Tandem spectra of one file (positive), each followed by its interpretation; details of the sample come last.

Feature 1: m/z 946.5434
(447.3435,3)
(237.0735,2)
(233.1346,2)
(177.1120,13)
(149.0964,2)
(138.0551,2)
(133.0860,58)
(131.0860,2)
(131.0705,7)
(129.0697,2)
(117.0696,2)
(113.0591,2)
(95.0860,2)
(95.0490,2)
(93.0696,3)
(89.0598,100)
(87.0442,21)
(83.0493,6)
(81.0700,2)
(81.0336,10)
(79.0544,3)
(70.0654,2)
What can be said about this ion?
Low-mass fragments fit 131.0705 C6H11O3+, 89.0598 C4H9O2+, 87.0442 C4H7O2+, 83.0493 C5H7O+, 81.0336 C5H5O+. Retention 191 s.

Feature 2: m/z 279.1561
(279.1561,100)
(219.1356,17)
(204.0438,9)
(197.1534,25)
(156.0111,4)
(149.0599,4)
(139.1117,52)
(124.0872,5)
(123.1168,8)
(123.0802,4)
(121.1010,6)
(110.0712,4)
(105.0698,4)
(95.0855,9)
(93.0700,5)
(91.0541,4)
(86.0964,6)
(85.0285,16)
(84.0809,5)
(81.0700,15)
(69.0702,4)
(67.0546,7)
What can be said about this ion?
Precursor loses C2H4O2 to 219.1356. Low-mass fragments fit 139.1117 C9H15O+, 123.1168 C9H15+, 123.0802 C8H11O+, 121.1010 C9H13+, 110.0712 C5H8N3+, 95.0855 C7H11+, 93.0700 C7H9+, 86.0964 C5H12N+, 85.0285 C4H5O2+, 84.0809 C5H10N+, 81.0700 C6H9+, 69.0702 C5H9+, 67.0546 C5H7+. Retention 248 s.

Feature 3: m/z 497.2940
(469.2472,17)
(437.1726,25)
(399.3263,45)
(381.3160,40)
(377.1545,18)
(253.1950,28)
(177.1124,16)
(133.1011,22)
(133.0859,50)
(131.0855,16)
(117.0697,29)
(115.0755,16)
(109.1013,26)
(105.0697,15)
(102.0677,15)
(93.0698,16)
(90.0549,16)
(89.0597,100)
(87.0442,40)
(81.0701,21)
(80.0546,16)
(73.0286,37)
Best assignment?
Tentative composition C27H45O6S+. Likely class: Steroids and steroid derivatives. This scan alone may not settle the call. (p = 0.87). Retention 263 s.
Fragment ions: 73.0286 C3H5O2+; 81.0701 C6H9+; 87.0442 C4H7O2+; 93.0698 C7H9+; 105.0697 C8H9+; 109.1013 C8H13+; 115.0755 C6H11O2+; 117.0697 C9H9+; 131.0855 C10H11+; 253.1950 C19H25+; 399.3263 C27H43O2+ loss of H2O4S

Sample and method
Source: Homo sapiens
Instrument: Q Exactive
Study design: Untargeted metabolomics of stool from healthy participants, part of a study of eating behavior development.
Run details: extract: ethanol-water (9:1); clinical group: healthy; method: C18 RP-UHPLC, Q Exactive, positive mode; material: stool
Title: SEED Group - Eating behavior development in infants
